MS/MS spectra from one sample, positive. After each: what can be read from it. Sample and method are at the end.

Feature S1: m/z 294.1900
> 20 %: 102.0551 117.0911 [C6H13O2+] | ≤ 20 %: 85.0650 97.0650 101.0600 115.0753 175.1333 [C9H19O3+] 248.1266 251.1849 [C12H27O5+ loss of HNCO] 276.1267
Annotation: Ion formula probably C13H28NO6+. This scan alone may not settle the call. Confidence 0.75. tR 4.8 min.

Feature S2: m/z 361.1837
> 20 %: 289.1620 [C12H26NaO6+ loss of C3H4O2] 361.1835 [C15H30NaO8+ (precursor)] | ≤ 20 %: 95.0493 97.0649 109.0647 135.0811 143.1183 147.0812 173.0962 199.1814 245.0977 255.1373 259.1511 261.1309 [C10H22NaO6+] 269.1200 269.1519 287.1293 297.1130 297.1485 315.1776 [C14H28NaO6+ loss of CH2O2] 343.1201 343.1586
Annotation: Ion C15H30NaO8+, likely [M+Na]+ of C15H30O8; structure open. Another ion of the same compound would help confirm this. Confidence 0.74. tR 4.5 min.

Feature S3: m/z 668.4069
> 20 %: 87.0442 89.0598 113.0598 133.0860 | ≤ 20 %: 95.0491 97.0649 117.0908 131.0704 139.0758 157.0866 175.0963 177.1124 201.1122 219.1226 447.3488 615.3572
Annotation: Small ions: 133.0860 C6H13O3+, 131.0704 C6H11O3+, 113.0598 C6H9O2+, 95.0491 C6H7O+, 89.0598 C4H9O2+, 87.0442 C4H7O2+. Formula: undetermined. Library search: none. tR 4.5 min.

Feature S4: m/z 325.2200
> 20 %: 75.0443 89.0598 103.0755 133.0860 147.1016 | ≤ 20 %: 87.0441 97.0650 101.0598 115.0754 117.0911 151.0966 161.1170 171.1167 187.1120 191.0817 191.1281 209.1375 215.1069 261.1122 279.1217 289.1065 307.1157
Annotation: Small ions: 161.1170 C8H17O3+, 117.0911 C6H13O2+, 115.0754 C6H11O2+, 103.0755 C5H11O2+, 101.0598 C5H9O2+, 97.0650 C6H9O+, 89.0598 C4H9O2+, 87.0441 C4H7O2+, 75.0443 C3H7O2+. Formula: undetermined. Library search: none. tR 4.5 min.

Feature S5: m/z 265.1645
> 20 %: 87.0442 [C4H7O2+] 101.0599 [C5H9O2+] 131.0705 [C6H11O3+] | ≤ 20 %: 85.0649 97.0650 [C6H9O+] 103.0755 [C5H11O2+] 109.0651 117.0915 [C6H13O2+] 119.0857 121.0648 135.0805 145.1017 159.1173 173.0962 187.1120 191.0706 201.0914 201.1278 205.1225 219.1013 247.1097 247.1344
Annotation: Ion C12H25O6+, likely [M+H]+ of C12H24O6; structure open. Confidence 0.78. tR 4.6 min.

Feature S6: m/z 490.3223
> 20 %: 89.0598 [C4H9O2+] 133.0860 [C6H13O3+] | ≤ 20 %: 87.0444 [C4H7O2+] 103.0756 113.0974 131.0704 147.1015 177.1125 [C8H17O4+] 191.8821 221.1387 269.1191 283.1742 327.2000 415.2558 447.3470 473.2945 [C21H45O11+ loss of NH3] 488.7820
Annotation: Likely COCCOCCOCCOCCOCCOCCOCCOCCOCCOCCO (C21H44O11, [M+NH4]+). Class: Organooxygen compounds. Confidence 0.72. tR 4.4 min.
Ranked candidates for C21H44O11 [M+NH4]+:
  72% COCCOCCOCCOCCOCCOCCOCCOCCOCCOCCO
  28% other

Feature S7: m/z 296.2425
> 20 %: 117.0911 [C6H13O2+] 175.1331 251.1853 [C12H27O5+ loss of C2H7N] | ≤ 20 %: 89.0599 [C4H9O2+] 99.0807 [C6H11O+] 101.0962 115.0754 133.0863 135.1017 [C6H15O3+] 193.1432 [C9H21O4+] 233.1750 278.1394
Annotation: Tentatively CCOCC(C)OCC(C)OCC(C)OCC(C)O (C14H30O5, [M+NH4]+). Class: Organooxygen compounds. Confidence 0.62. tR 4.6 min.
Ranked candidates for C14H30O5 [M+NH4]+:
  62% CCOCC(C)OCC(C)OCC(C)OCC(C)O
  6% 2-[2-[2-(2-ethoxypropoxy)propoxy]propoxy]propan-1-ol, CCOC(C)COC(C)COC(C)COC(C)CO
  32% other

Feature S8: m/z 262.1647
> 20 %: 78.8821 97.0649 [C6H9O+] 123.0802 [C8H11O+] 125.1349 157.0864 [C8H13O3+] 216.1032 227.0921 227.1274 [C12H19O4+ loss of H2O + NH3]
Annotation: Ion formula probably C12H24NO5+. Confidence 0.51. tR 4.6 min.

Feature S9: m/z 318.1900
> 20 %: 95.0857 [C7H11+] 99.0442 [C5H7O2+] 107.0857 [C8H11+] 139.0755 [C8H11O2+] 142.1227 145.0494 [C6H9O4+] 169.0863 [C9H13O3+] 174.1492 [C9H20NO2+] 237.1120 [C13H17O4+ loss of C2H11NO2] 255.1237 [C13H19O5+ loss of C2H9NO] 260.1545 265.1430 [C15H21O4+ loss of 2 H2O + NH3] | ≤ 20 %: 81.0701 [C6H9+] 82.0734 93.0700 [C7H9+] 97.0649 [C6H9O+] 109.0647 [C7H9O+] 111.0442 [C6H7O2+] 121.1014 [C9H13+] 123.0803 [C8H11O+] 265.1077 283.1173
Annotation: Ion formula probably C15H28NO6+. This scan alone may not settle the call. Confidence 0.70. tR 4.4 min.

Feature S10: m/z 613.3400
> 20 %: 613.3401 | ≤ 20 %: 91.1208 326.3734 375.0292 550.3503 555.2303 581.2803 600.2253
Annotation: Ion formula C26H54NaO14+; adduct and structure open. Another ion of the same compound would help confirm this. tR 4.6 min.

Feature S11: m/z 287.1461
> 20 %: 287.1465 [C12H24NaO6+ (precursor)] | ≤ 20 %: 121.1013 173.0787 [C6H14NaO4+] 215.1258 [C9H20NaO4+ loss of C3H4O2] 269.1363 [C12H22NaO5+ loss of H2O]
Annotation: Ion C12H24NaO6+, likely [M+Na]+ of C12H24O6; structure open. Confidence 0.70. tR 4.8 min.

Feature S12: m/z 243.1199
> 20 %: 243.1205 [C10H20NaO5+ (precursor)] | ≤ 20 %: 93.0699 [C7H9+] 95.0853 [C7H11+] 97.0647 [C6H9O+] 109.0649 [C7H9O+] 109.1012 [C8H13+] 119.0857 [C9H11+] 121.0647 [C8H9O+] 123.0805 [C8H11O+] 128.0822 133.1011 [C10H13+] 137.0962 [C9H13O+] 139.0755 [C8H11O2+] 147.0808 [C10H11O+ loss of H9NaO4] 161.0963 165.0910 [C10H13O2+ loss of H7NaO3] 167.0695 179.1067 183.1022 [C10H15O3+ loss of H5NaO2] 197.1157 [C9H18NaO3+ loss of CH2O2] 207.1019 225.1125
Annotation: Ion C10H20NaO5+, likely [M+Na]+ of C10H20O5; structure open. Another ion of the same compound would help confirm this. Confidence 0.73. tR 4.6 min.

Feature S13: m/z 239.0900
> 20 %: 239.0893 [C10H16NaO5+ (precursor)] | ≤ 20 %: 107.0855 [C8H11+] 109.0648 [C7H9O+] 109.1014 [C8H13+] 119.0856 [C9H11+] 123.0442 [C7H7O2+] 123.0804 [C8H11O+] 133.1011 135.0806 [C9H11O+] 139.0757 [C8H11O2+] 147.0804 [C10H11O+ loss of H5NaO4] 147.1172 151.1120 161.0960 175.1120 179.1069 181.0862 [C10H13O3+ loss of H3NaO2] 193.0859 193.1223 203.1069 221.1159 221.1515
Annotation: Tentatively Lactone G (AA-DEG), O=C1CCCCC(=O)OCCOCCO1 (C10H16O5, [M+Na]+). Another ion of the same compound would help confirm this. Confidence 0.50. tR 4.7 min.

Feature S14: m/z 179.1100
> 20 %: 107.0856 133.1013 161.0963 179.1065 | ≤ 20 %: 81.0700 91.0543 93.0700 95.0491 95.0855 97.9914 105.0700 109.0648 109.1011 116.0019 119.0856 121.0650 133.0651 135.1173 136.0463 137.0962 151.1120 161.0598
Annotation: Formula: undetermined. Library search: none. tR 4.5 min.

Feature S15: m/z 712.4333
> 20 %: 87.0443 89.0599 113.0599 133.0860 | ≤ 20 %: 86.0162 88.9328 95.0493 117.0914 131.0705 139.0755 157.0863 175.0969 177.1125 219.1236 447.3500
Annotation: Small ions: 133.0860 C6H13O3+, 131.0705 C6H11O3+, 117.0914 C6H13O2+, 113.0599 C6H9O2+, 89.0599 C4H9O2+, 87.0443 C4H7O2+. Formula: undetermined. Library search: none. tR 4.7 min.

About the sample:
Organism: Pseudo-nitzschia subpacifica
MS platform: Q-Exactive
Preparation in this study: Solid phase extraction (PPL) of water, eluted with methanol; reverse phase C18 LC-MS, Q Exactive, positive electrospray.
Sample: extract: unfiltered; material: culture dissolved organic matter
Project: Pseudonitzschia Metabolomes
